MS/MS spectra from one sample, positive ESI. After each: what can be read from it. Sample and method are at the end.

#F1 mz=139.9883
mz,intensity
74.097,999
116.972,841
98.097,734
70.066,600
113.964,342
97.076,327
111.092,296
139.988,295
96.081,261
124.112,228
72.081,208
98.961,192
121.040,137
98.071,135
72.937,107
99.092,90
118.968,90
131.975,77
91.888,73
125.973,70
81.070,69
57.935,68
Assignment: Reads as inorganic or metal-containing ion. This scan alone may not settle the call. Retention time: 6.3 min.

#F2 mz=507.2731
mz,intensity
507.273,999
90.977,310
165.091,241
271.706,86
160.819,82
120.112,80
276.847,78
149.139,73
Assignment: Composition C29H40NaO6+; not identified further. Another ion of the same compound would help confirm this. Retention time: 6.3 min.

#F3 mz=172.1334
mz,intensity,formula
100.112,999,C6H14N+ (loss of C3H4O2)
154.123,444,C9H16NO+ (loss of H2O)
128.144,332,C8H18N+ (loss of CO2)
172.133,274,C9H18NO2+ (precursor)
137.096,195,C9H13O+ (loss of H2O + NH3)
95.086,110,C7H11+ (loss of C2H7NO2)
72.081,108,C4H10N+ (loss of C5H8O2)
89.071,97,
86.097,97,C5H12N+ (loss of C4H6O2)
72.045,86,C3H6NO+ (loss of C6H12O)
101.116,78,
58.066,48,C3H8N+ (loss of C6H10O2)
67.055,45,C5H7+ (loss of C4H11NO2)
155.126,44,
116.071,43,C5H10NO2+ (loss of C4H8)
119.086,43,C9H11+ (loss of 2 H2O + NH3)
55.055,41,C4H7+ (loss of C5H11NO2)
155.107,41,C9H15O2+ (loss of NH3)
74.060,32,
60.045,27,
83.086,26,
69.070,25,
Assignment: [M+H]+ of C9H17NO2, probably gabapentin, NCC1(CC(=O)O)CCCCC1. Retention time: 6.3 min.
Chance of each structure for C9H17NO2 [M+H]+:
- gabapentin, NCC1(CC(=O)O)CCCCC1 (0.78)
- other (0.22)

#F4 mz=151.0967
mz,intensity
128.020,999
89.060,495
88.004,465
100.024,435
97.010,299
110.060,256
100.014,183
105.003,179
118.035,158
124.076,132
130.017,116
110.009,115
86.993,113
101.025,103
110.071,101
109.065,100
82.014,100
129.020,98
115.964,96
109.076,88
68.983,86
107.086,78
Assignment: Composition C6H15O4+; not identified further. Some main peaks are unassigned, so the spectrum may be mixed. Retention time: 6.3 min.

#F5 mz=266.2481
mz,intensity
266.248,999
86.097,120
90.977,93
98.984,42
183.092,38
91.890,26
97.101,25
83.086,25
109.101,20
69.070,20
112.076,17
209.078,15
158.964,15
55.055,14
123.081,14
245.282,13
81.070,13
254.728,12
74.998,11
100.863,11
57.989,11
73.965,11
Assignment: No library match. Formula: undetermined. Fragments with one fitting formula: 123.081 C8H11O+, 112.076 C6H10NO+, 109.101 C8H13+, 97.101 C7H13+, 86.097 C5H12N+, 83.086 C6H11+, 81.070 C6H9+, 69.070 C5H9+, 55.055 C4H7+. Often a marker: 86.097 (leucine or isoleucine immonium); isomers are possible. Retention time: 6.3 min.

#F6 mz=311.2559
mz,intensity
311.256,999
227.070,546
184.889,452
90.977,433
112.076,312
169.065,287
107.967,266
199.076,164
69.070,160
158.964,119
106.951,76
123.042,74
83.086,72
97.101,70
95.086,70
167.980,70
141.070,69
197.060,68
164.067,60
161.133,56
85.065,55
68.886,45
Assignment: Composition C17H36NaO3+; not identified further. Another ion of the same compound would help confirm this. Some main peaks are unassigned, so the spectrum may be mixed. Retention time: 6.3 min.

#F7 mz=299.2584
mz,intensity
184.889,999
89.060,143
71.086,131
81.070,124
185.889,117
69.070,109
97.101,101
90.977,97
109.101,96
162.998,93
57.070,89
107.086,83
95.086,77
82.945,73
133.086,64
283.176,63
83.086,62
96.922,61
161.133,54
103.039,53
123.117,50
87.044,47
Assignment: Composition C18H35O3+; not identified further. Some main peaks are unassigned, so the spectrum may be mixed. Retention time: 6.4 min.

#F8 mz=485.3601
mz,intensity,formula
485.360,999,C29H50NaO4+ (precursor)
133.102,792,C10H13+
91.054,127,C7H7+
149.097,68,C10H13O+
91.890,59,
64.978,58,
189.113,52,C9H17O4+
91.888,47,
306.698,44,
165.187,43,
201.975,42,
250.071,41,
206.176,38,
86.052,37,
Assignment: C29H50NaO4+; most likely C29H50O4 as [M+Na]+. No structure assigned. Likely class: Prenol lipids. Another ion of the same compound would help confirm this. Retention time: 6.4 min.

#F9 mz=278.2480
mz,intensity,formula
278.248,999,C18H32NO+ (precursor)
90.977,110,
149.024,92,
98.060,65,C5H8NO+ (loss of C13H24)
95.086,57,C7H11+ (loss of C11H21NO)
81.034,47,C5H5O+ (loss of C13H27N)
72.081,39,C4H10N+
81.070,39,C6H9+ (loss of C12H23NO)
69.070,34,C5H9+
219.057,33,
83.086,33,C6H11+ (loss of C12H21NO)
67.055,27,C5H7+
95.049,24,C6H7O+ (loss of C12H25N)
109.101,22,C8H13+ (loss of C10H19NO)
70.065,21,C4H8N+
80.948,21,
107.086,20,C8H11+ (loss of C10H21NO)
57.070,20,C4H9+
121.102,20,C9H13+ (loss of C9H19NO)
115.076,17,
109.065,16,C7H9O+ (loss of C11H23N)
159.117,16,
Assignment: C18H32NO+; most likely C18H31NO as [M+H]+. No structure assigned. Retention time: 6.4 min.

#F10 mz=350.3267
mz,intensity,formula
151.097,999,C6H15O4+ (loss of C13H29N)
89.060,792,
57.070,127,C4H9+
133.086,121,
71.086,115,C5H11+
85.101,113,C6H13+
81.070,82,C6H9+
90.977,79,
335.295,78,
152.100,67,
59.050,59,C3H7O+
109.101,55,C8H13+
95.086,53,C7H11+
67.055,48,C5H7+
59.935,34,
64.978,28,
77.077,24,
150.156,24,
Assignment: [M+NH4]+ of C19H40O4; a weak lead is 2-[2-(2-tridecoxyethoxy)ethoxy]ethanol, CCCCCCCCCCCCCOCCOCCOCCO or something close to it. Likely class: Organooxygen compounds. Retention time: 6.4 min.
Chance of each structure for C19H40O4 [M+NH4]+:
- 2-[2-(2-tridecoxyethoxy)ethoxy]ethanol, CCCCCCCCCCCCCOCCOCCOCCO (0.56)
- 2-[2-[2-(11-methyldodecoxy)ethoxy]ethoxy]ethanol, CC(C)CCCCCCCCCCOCCOCCOCCO (0.07)
- other (0.37)

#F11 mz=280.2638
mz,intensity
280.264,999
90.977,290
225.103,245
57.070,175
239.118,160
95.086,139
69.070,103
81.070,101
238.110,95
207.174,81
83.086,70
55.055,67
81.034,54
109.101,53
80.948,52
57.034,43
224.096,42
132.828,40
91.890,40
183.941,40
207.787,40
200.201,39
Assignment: Ion formula probably C18H34NO+. Another ion of the same compound would help confirm this. Retention time: 6.4 min.

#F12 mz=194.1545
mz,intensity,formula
135.117,999,C10H15+ (loss of C2H5NO)
89.060,378,
194.154,362,C12H20NO+ (precursor)
154.123,234,C9H16NO+ (loss of C3H4)
135.044,183,
107.086,138,C8H11+ (loss of C4H9NO)
93.070,115,C7H9+ (loss of C5H11NO)
136.121,107,
133.086,94,
58.066,80,C3H8N+ (loss of C9H12O)
149.060,80,
126.972,80,
137.096,69,C9H13O+ (loss of C3H7N)
124.087,67,
152.144,67,C10H18N+ (loss of C2H2O)
60.045,56,C2H6NO+ (loss of C10H14)
172.978,43,
109.102,41,C8H13+ (loss of C4H7NO)
131.951,41,
151.097,35,
91.890,34,
149.962,34,
Assignment: Ion formula probably C12H20NO+. This spectrum alone may not be enough to confirm it. Retention time: 6.4 min.

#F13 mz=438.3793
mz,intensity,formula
89.060,999,
133.086,661,
239.149,574,C10H23O6+ (loss of C13H29N)
90.977,219,
70.065,156,
177.112,132,
95.086,108,C7H11+
91.890,92,
129.980,81,
238.277,77,
58.039,76,
231.933,74,
130.989,71,
72.096,68,
264.847,68,
103.933,67,
80.948,65,
Assignment: C23H52NO6+; most likely C23H48O6 as [M+NH4]+. No structure assigned. Likely class: Organooxygen compounds. Retention time: 6.4 min.
Chance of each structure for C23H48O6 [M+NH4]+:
- 2-[2-[2-[2-(2-tridecoxyethoxy)ethoxy]ethoxy]ethoxy]ethanol, CCCCCCCCCCCCCOCCOCCOCCOCCOCCO (0.13)
- CCCCCCCCCCCC(C)OCCOCCOCCOCCOCCO (in silico) (0.08)
- CCCCCCCC(CCCCC)OCCOCCOCCOCCOCCO (0.03)
- other (0.76)

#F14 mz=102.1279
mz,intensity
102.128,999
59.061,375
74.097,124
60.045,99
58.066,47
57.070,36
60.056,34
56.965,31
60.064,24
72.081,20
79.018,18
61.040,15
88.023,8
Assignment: Composition C6H16N+; not identified further. Retention time: 6.5 min.

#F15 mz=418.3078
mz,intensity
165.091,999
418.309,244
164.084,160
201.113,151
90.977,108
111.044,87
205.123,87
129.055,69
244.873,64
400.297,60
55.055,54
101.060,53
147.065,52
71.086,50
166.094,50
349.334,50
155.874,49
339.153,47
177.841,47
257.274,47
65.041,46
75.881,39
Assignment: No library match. Ranked ion formulas (unconfirmed): C22H45NO4P+ 0.37; C24H40N3O3+ 0.10. Fragments with one fitting formula: 165.091 C10H13O2+, 147.065 C6H11O4+, 129.055 C6H9O3+, 111.044 C6H7O2+, 101.060 C5H9O2+, 71.086 C5H11+, 55.055 C4H7+. Retention time: 6.5 min.

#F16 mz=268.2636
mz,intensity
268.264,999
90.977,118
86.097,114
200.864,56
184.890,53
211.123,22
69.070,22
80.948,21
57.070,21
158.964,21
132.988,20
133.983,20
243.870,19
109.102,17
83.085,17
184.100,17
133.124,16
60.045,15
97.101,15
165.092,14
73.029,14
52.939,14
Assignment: Ion formula probably C17H34NO+. This scan alone may not settle the call. Retention time: 6.5 min.

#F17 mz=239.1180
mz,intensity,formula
239.118,999,C15H15N2O+ (precursor)
90.977,309,
146.060,279,C9H8NO+ (loss of C6H7N)
147.068,272,C9H9NO+•
89.060,132,
123.081,114,C8H11O+ (loss of C7H4N2)
133.086,73,
224.094,73,C14H12N2O+•
135.117,61,
160.076,58,C10H10NO+ (loss of C5H5N)
91.889,55,
198.092,55,C13H12NO+ (loss of C2H3N)
118.065,50,C8H8N+ (loss of C7H7NO)
73.029,42,
211.123,42,C14H15N2+ (loss of CO)
100.112,39,
121.101,34,
69.070,31,C5H9+ (loss of C10H6N2O)
94.065,31,C6H8N+ (loss of C9H7NO)
195.123,29,
161.078,27,
95.086,26,C7H11+ (loss of C8H4N2O)
Assignment: Ion formula probably C15H15N2O+. This spectrum alone may not be enough to confirm it. Retention time: 6.5 min.

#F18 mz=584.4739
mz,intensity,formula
89.060,999,C4H9O2+
133.086,544,C6H13O3+
371.228,169,C16H35O9+
177.113,168,C8H17O4+
83.994,54,
87.044,47,C4H7O2+
337.751,41,
259.154,40,C13H23O5+
346.257,40,
201.215,40,
85.101,38,
61.034,36,
231.864,36,
90.063,35,
Assignment: [M+NH4]+ of C30H62O9; a weak lead is CCCCCCCCCCCCCCOCCOCCOCCOCCOCCOCCOCCOCCO or something close to it. Likely class: Organooxygen compounds. Retention time: 6.5 min.
Chance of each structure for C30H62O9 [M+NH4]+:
- CCCCCCCCCCCCCCOCCOCCOCCOCCOCCOCCOCCOCCO (0.59)
- other (0.41)

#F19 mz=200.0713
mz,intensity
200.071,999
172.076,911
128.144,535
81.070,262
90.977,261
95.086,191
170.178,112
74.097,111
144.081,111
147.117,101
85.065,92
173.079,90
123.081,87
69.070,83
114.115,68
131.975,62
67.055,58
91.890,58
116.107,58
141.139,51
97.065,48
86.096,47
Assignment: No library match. Formula: undetermined. Neutral losses: CO to 172.076. Fragments with one fitting formula: 144.081 C10H10N+, 123.081 C8H11O+, 67.055 C5H7+. Retention time: 6.5 min.

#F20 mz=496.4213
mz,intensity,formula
89.060,999,
133.086,668,
283.175,512,C12H27O7+
177.113,159,
284.179,63,
91.888,46,
154.123,45,C9H16NO+
134.090,42,
90.063,40,
87.044,32,
107.070,30,
366.217,29,
381.354,27,
199.896,26,
195.148,24,
79.092,24,
154.130,22,
57.070,22,
74.937,21,
Assignment: C26H58NO7+; most likely C26H54O7 as [M+NH4]+. No structure assigned. Retention time: 6.6 min.
Chance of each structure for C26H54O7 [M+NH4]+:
- 3,6,9,12,15,18-Hexaoxadotriacontan-1-ol, CCCCCCCCCCCCCCOCCOCCOCCOCCOCCOCCO (0.30)
- CCCCCCCCCCCCC(C)OCCOCCOCCOCCOCCOCCO (in silico) (0.07)
- other (0.63)

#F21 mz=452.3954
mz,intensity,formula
89.060,999,
133.086,741,
239.149,685,C10H23O6+
154.123,143,C9H16NO+
177.113,82,
195.124,63,C8H19O5+
240.153,63,
151.097,59,C6H15O4+
57.070,42,C4H9+
90.063,36,
71.086,32,
90.977,26,
91.889,25,
107.071,23,
134.090,22,
85.101,21,
Assignment: [M+NH4]+ of C24H50O6; probably CCCCCCCCCCCCCCOCCOCCOCCOCCOCCO or a near isomer. Retention time: 6.6 min.
Chance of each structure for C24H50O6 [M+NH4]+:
- CCCCCCCCCCCCCCOCCOCCOCCOCCOCCO (0.74)
- other (0.26)

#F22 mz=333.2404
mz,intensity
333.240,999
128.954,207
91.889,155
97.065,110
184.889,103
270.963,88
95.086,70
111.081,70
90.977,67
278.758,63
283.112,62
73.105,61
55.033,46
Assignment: Composition C19H34NaO3+; not identified further. Another ion of the same compound would help confirm this. Retention time: 6.6 min.

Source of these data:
Source: Homo sapiens
Mass spectrometer: Q Exactive
Preparation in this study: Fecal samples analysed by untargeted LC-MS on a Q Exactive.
Clinical group: inflammatory bowel disease
Material: feces
Dataset: IBD Stool Samples Metabolomics
Keywords: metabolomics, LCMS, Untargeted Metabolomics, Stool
